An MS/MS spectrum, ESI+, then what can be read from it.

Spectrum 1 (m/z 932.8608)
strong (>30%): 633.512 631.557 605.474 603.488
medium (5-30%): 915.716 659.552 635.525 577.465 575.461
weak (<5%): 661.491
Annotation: Tentative composition C59H114NO6+. A better scan would help confirm this. Much of the strong signal is not assigned to this ion. Eluted at 29.1 min.

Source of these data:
Organism: Homo sapiens
Mass spectrometer: LTQ Velos ETD
Run details: material: blood plasma; method: LC-MS/MS lipidomics positive mode; clinical group: undiagnosed disease network participant (proband or relative)
Title: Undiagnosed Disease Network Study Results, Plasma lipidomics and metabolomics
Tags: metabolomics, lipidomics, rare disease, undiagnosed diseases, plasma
